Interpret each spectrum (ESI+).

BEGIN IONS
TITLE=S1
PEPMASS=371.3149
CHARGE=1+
71.0855 15 C5H11+
101.0596 43 C5H9O2+
102.0630 15
111.0440 58 C6H7O2+
112.0474 20
129.0546 100 C6H9O3+
130.0579 42
147.0651 85 C6H11O4+
148.0685 37
149.0697 7
END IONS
[M+H]+ of C22H42O4; best candidate, uncertain: Di(2-ethylhexyl) adipate, CCCCC(CC)COC(=O)CCCCC(=O)OCC(CC)CCCC. Class: Fatty Acyls. RT 6.0 min. Collision energy 25.
Structure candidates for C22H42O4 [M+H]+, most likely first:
Di(2-ethylhexyl) adipate, CCCCC(CC)COC(=O)CCCCC(=O)OCC(CC)CCCC (0.69)
none of these (0.31)

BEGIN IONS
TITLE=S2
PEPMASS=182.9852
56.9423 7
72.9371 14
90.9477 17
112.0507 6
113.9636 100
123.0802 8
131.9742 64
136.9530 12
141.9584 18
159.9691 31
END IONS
Reads as inorganic or metal-containing ion. The spectrum may be mixed. RT 6.0 min. Collision energy 25.

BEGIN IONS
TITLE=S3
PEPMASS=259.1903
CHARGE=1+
55.0543 8 C4H7+
57.0699 21 C4H9+
71.0855 18 C5H11+
83.0491 11 C5H7O+
101.0596 60 C5H9O2+
111.0441 63 C6H7O2+
129.0545 100 C6H9O3+
147.0650 68 C6H11O4+
176.1650 6
202.0777 19
END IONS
Likely Mono(2-ethylhexyl) adipate, CCCCC(CC)COC(=O)CCCCC(=O)O or a close isomer (C14H26O4, [M+H]+). Class: Fatty Acyls. RT 6.1 min. Collision energy 25.
Structure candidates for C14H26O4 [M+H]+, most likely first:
Mono(2-ethylhexyl) adipate, CCCCC(CC)COC(=O)CCCCC(=O)O (0.20)
Diisobutyl adipate, CC(C)COC(=O)CCCCC(=O)OCC(C)C (0.04)
none of these (0.76)

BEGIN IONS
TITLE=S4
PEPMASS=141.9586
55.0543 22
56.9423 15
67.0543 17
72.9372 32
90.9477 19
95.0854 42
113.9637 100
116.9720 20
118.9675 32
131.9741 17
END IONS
Reads as inorganic or metal-containing ion. RT 6.1 min. Collision energy 25.

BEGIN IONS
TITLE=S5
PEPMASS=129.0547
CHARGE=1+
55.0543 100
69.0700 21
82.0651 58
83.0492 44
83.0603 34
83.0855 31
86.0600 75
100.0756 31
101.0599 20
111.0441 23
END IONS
Mass differences fit H2O to 111.0441, CO to 101.0599, CH2O2 to 83.0492, C2H2O3 to 55.0543. Low-mass fragments fit 111.0441 C6H7O2+, 101.0599 C5H9O2+, 83.0603 C4H7N2+, 83.0492 C5H7O+, 69.0700 C5H9+, 55.0543 C4H7+. No formula scored well. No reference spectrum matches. RT 6.1 min. Collision energy 25.

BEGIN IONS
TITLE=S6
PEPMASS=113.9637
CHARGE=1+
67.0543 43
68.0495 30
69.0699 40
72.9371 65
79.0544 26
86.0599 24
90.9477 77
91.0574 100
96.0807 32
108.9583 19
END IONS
No formula scored well. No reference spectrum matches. RT 6.1 min. Collision energy 25.

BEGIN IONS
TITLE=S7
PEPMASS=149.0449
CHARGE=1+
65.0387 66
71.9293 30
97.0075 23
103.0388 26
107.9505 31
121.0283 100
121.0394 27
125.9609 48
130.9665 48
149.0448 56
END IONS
Mass differences fit CH2O2 to 103.0388. Low-mass fragments fit 103.0388 C4H7O3+. No formula scored well. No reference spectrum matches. RT 6.1 min. Collision energy 25.

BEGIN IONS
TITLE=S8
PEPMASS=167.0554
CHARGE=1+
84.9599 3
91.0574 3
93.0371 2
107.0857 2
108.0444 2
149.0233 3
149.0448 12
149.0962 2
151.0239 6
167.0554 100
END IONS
Reads as siloxane background ion. RT 6.1 min. Collision energy 25.

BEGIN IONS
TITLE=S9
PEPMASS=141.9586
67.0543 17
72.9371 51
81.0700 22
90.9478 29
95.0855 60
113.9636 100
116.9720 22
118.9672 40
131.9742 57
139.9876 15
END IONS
Reads as inorganic or metal-containing ion. RT 6.2 min. Collision energy 25.

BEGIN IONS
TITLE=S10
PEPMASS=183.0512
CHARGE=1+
72.9372 3
90.9477 4
112.0506 14 C4H6N3O+ (loss of C2HNO2)
113.9636 21
131.9742 15
140.0453 17 C5H6N3O2+ (loss of HNCO)
159.9691 7
166.0247 13 C6H4N3O3+ (loss of NH3)
168.0277 9 C5H4N4O3+•
183.0511 100 C6H7N4O3+ (precursor)
END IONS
Likely formula C6H6N4O3 ([M+H]+, ion C6H7N4O3+). RT 6.2 min. Collision energy 25.
Structure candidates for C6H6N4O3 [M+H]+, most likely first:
7-Methyluric acid, Cn1c(=O)[nH]c2[nH]c(=O)[nH]c(=O)c21 (0.34)
5-methyl-3,7-dihydropurine-2,6,8-trione, CC12NC(=O)N=C1NC(=O)NC2=O (0.06)
7-hydroxy-4a,5-dihydro-1H-pteridine-2,4-dione, O=C1NC(=O)C2NC=C(O)N=C2N1 (0.03)
none of these (0.57)

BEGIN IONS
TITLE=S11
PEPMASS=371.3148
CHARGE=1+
71.0855 15 C5H11+
101.0596 43 C5H9O2+
102.0630 14
111.0440 64 C6H7O2+
112.0474 24
129.0546 100 C6H9O3+
130.0579 41
147.0650 78 C6H11O4+
148.0684 34
149.0697 6
END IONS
[M+H]+ of C22H42O4; best candidate, uncertain: Di(2-ethylhexyl) adipate, CCCCC(CC)COC(=O)CCCCC(=O)OCC(CC)CCCC. Class: Fatty Acyls. RT 6.2 min. Collision energy 25.
Structure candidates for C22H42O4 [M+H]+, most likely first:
Di(2-ethylhexyl) adipate, CCCCC(CC)COC(=O)CCCCC(=O)OCC(CC)CCCC (0.69)
none of these (0.31)

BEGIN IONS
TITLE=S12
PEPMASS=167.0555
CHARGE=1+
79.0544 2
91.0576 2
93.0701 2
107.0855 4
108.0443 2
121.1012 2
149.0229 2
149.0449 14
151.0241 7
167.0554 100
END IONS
Reads as siloxane background ion. RT 6.3 min. Collision energy 25.

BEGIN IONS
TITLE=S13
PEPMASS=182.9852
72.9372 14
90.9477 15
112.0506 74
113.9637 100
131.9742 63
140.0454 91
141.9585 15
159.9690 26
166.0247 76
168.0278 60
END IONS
Reads as inorganic or metal-containing ion. A better scan would help confirm this. The spectrum may be mixed. RT 6.3 min. Collision energy 25.

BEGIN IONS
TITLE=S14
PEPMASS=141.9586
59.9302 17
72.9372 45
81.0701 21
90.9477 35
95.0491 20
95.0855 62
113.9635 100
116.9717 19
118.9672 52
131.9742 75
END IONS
Reads as inorganic or metal-containing ion. RT 6.4 min. Collision energy 25.

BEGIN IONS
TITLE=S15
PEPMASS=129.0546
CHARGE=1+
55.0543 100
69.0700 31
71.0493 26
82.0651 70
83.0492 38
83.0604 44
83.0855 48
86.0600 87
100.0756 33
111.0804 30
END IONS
Mass differences fit CH2O2 to 83.0492, C2H2O3 to 55.0543. Low-mass fragments fit 83.0604 C4H7N2+, 83.0492 C5H7O+, 71.0493 C4H7O+, 69.0700 C5H9+, 55.0543 C4H7+. No formula scored well. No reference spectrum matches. RT 6.4 min. Collision energy 25.

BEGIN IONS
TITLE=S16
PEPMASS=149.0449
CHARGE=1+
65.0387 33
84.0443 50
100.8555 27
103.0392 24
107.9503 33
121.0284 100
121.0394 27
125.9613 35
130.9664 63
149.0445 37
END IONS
Mass differences fit CH2O2 to 103.0392. Low-mass fragments fit 103.0392 C4H7O3+, 84.0443 C4H6NO+. Possible markers: 84.0443 (glutamate or glutamine fragment). No formula scored well. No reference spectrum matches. RT 6.4 min. Collision energy 25.

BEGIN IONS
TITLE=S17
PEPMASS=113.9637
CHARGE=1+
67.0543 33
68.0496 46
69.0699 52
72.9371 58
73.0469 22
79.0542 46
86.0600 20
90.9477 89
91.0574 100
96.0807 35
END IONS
No formula scored well. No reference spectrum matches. RT 6.4 min. Collision energy 25.

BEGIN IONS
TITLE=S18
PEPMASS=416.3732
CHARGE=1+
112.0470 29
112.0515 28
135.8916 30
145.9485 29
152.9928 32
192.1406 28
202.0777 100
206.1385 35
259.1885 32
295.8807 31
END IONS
Tentative composition C24H50NO4+. RT 6.4 min. Collision energy 25.

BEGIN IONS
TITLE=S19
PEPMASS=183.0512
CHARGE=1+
69.0448 2 C3H5N2+
90.9478 2
112.0506 12 C4H6N3O+ (loss of C2HNO2)
113.9637 16
131.9742 10
140.0453 15 C5H6N3O2+ (loss of HNCO)
159.9691 5
166.0247 14 C6H4N3O3+ (loss of NH3)
168.0278 9 C5H4N4O3+•
183.0511 100 C6H7N4O3+ (precursor)
END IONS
Likely formula C6H6N4O3 ([M+H]+, ion C6H7N4O3+). RT 6.5 min. Collision energy 25.
Structure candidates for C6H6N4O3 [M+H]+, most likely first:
7-Methyluric acid, Cn1c(=O)[nH]c2[nH]c(=O)[nH]c(=O)c21 (0.34)
5-methyl-3,7-dihydropurine-2,6,8-trione, CC12NC(=O)N=C1NC(=O)NC2=O (0.06)
7-hydroxy-4a,5-dihydro-1H-pteridine-2,4-dione, O=C1NC(=O)C2NC=C(O)N=C2N1 (0.03)
none of these (0.57)

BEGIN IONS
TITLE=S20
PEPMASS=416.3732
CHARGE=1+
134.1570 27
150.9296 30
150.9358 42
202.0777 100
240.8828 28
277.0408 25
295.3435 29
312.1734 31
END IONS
Tentative composition C24H50NO4+. Some main peaks are unassigned, so the spectrum may be mixed. RT 6.5 min. Collision energy 25.

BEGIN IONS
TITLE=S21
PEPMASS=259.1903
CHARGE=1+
55.0543 10 C4H7+
57.0699 19 C4H9+
71.0855 19 C5H11+
83.0493 7 C5H7O+
101.0596 86 C5H9O2+
111.0440 79 C6H7O2+
129.0545 100 C6H9O3+
147.0650 68 C6H11O4+
202.0777 18
243.1702 7
END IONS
Likely Mono(2-ethylhexyl) adipate, CCCCC(CC)COC(=O)CCCCC(=O)O or a close isomer (C14H26O4, [M+H]+). Class: Fatty Acyls. RT 6.5 min. Collision energy 25.
Structure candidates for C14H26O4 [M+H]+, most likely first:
Mono(2-ethylhexyl) adipate, CCCCC(CC)COC(=O)CCCCC(=O)O (0.10)
Diisobutyl adipate, CC(C)COC(=O)CCCCC(=O)OCC(C)C (0.04)
none of these (0.86)

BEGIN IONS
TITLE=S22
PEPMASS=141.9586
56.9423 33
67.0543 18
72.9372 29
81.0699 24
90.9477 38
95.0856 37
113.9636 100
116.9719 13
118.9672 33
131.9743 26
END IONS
Reads as inorganic or metal-containing ion. RT 6.5 min. Collision energy 25.

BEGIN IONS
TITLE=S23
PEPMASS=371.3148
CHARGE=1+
71.0855 14 C5H11+
101.0596 40 C5H9O2+
102.0630 15
111.0440 61 C6H7O2+
112.0474 24
129.0545 100 C6H9O3+
130.0579 44
147.0650 75 C6H11O4+
148.0684 34
149.0697 6
END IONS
[M+H]+ of C22H42O4; best candidate, uncertain: Di(2-ethylhexyl) adipate, CCCCC(CC)COC(=O)CCCCC(=O)OCC(CC)CCCC. Class: Fatty Acyls. RT 6.5 min. Collision energy 25.
Structure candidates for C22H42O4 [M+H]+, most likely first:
Di(2-ethylhexyl) adipate, CCCCC(CC)COC(=O)CCCCC(=O)OCC(CC)CCCC (0.69)
none of these (0.31)

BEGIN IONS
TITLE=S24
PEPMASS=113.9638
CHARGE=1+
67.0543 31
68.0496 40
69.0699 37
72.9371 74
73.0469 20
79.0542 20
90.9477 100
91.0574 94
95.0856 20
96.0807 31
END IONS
No formula scored well. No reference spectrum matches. RT 6.6 min. Collision energy 25.

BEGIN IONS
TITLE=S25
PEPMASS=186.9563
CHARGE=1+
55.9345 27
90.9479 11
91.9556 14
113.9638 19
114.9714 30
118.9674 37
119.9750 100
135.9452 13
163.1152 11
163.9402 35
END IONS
Reads as inorganic or metal-containing ion. RT 6.6 min. Collision energy 25.

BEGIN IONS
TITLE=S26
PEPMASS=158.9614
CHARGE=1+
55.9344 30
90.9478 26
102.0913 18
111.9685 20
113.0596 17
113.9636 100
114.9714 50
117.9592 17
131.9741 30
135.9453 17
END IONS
Reads as inorganic or metal-containing ion. A better scan would help confirm this. RT 6.6 min. Collision energy 25.

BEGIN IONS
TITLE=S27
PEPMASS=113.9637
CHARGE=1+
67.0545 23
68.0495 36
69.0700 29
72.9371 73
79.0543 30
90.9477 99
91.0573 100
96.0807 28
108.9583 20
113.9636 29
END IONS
No formula scored well. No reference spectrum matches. RT 6.7 min. Collision energy 25.

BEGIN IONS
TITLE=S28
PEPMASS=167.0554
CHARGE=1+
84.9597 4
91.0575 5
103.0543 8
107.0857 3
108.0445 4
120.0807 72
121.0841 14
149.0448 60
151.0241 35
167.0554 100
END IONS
Reads as siloxane background ion. A better scan would help confirm this. RT 6.7 min. Collision energy 25.

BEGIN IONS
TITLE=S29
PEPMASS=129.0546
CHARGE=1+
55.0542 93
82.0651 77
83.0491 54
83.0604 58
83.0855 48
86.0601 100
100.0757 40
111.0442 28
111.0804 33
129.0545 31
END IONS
Mass differences fit H2O to 111.0442, CH2O2 to 83.0491, C2H2O3 to 55.0542. Low-mass fragments fit 111.0442 C6H7O2+, 83.0604 C4H7N2+, 83.0491 C5H7O+, 55.0542 C4H7+. No formula scored well. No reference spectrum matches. RT 6.7 min. Collision energy 25.

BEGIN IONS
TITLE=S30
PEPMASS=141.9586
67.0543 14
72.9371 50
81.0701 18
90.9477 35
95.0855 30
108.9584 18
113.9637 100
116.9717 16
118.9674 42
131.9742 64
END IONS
Reads as inorganic or metal-containing ion. RT 6.8 min. Collision energy 25.

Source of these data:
Organism: Homo sapiens
Acquired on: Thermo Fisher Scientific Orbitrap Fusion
Sample: extract: methanol; clinical group: maternal vitamin D sufficient (25-D >45 ng/mL); material: infant stool; sample source: Infant Stool MS Ionization; vitamin d status: High; chromatography: Reversed phase; Phenomenex Luna C18 (100 mm x 1 mm, 3-micron, 100 angstrom Pore)
Project: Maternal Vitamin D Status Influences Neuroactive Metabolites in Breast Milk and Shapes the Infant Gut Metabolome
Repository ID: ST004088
